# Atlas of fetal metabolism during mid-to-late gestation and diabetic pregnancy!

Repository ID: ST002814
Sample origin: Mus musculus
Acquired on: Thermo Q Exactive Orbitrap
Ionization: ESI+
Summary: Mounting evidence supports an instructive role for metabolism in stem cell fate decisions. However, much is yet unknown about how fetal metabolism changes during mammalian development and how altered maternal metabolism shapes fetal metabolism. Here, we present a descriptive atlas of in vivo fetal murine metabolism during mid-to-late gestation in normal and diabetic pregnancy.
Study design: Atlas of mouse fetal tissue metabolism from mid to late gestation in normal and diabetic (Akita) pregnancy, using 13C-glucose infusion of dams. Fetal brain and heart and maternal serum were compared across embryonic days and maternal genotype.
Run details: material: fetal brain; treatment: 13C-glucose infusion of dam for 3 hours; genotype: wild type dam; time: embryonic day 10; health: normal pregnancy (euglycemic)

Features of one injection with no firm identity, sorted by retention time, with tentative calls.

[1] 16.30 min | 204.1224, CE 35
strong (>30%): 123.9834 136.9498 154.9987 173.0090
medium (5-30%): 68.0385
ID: Ion formula probably C9H18NO4+. Some main peaks are unassigned, so the spectrum may be mixed. The spectrum may be mixed.

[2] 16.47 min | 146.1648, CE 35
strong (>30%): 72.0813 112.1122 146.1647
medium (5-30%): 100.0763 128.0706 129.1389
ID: Likely spermidine, NCCCCNCCCN or a close isomer (C7H19N3, [M+H]+). Likely class: Organonitrogen compounds.
Assigned peaks: 146.1647: C7H20N3+ precursor; 129.1389: C7H17N2+ (loss of NH3); 72.0813: C4H10N+ (loss of C3H10N2)
Candidates for C7H19N3 [M+H]+, with the chance of each: 0.39 spermidine, NCCCCNCCCN; 0.61 other

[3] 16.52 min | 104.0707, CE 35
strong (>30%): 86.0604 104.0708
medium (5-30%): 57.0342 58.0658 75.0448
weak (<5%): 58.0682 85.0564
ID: Tentatively 3-aminoisobutanoic acid, CC(CN)C(=O)O (C4H9NO2, [M+H]+).
Assigned peaks: 104.0708: C4H10NO2+ precursor; 86.0604: C4H8NO+ (loss of H2O); 75.0448: C3H7O2+ (loss of CH3N); 58.0658: C3H8N+ (loss of CH2O2); 57.0342: C3H5O+ (loss of CH5NO)
Candidates for C4H9NO2 [M+H]+, with the chance of each: 0.62 3-aminoisobutanoic acid, CC(CN)C(=O)O; 0.38 other
